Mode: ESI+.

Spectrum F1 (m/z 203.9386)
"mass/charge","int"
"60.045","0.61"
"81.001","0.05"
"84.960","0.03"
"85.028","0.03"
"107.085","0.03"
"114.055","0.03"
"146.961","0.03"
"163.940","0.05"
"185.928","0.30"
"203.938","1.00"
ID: Likely inorganic or metal-containing ion. This scan alone may not settle the call. Estimated probability 0.78. Retention time: 14.4 min.

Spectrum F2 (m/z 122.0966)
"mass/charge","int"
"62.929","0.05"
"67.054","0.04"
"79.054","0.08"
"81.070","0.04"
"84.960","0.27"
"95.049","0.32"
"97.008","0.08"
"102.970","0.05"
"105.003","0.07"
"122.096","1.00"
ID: Tentative composition C8H12N+. This spectrum alone may not be enough to confirm it. Retention time: 14.4 min.

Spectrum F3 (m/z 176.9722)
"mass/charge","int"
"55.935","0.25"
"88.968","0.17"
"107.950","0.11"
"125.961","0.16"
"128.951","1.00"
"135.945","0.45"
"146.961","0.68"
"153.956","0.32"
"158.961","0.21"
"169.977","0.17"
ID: Likely inorganic or metal-containing ion. Estimated probability 0.80. Retention time: 14.4 min.

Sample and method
Source given for the study: Mammalia
MS platform: Q Exactive
Preparation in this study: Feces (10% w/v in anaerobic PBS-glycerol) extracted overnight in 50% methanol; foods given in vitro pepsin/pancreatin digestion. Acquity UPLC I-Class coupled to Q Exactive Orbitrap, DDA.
Material: in vitro digested food
Method: LC-MS/MS, Q Exactive, DDA
Extract: 50% methanol
Project: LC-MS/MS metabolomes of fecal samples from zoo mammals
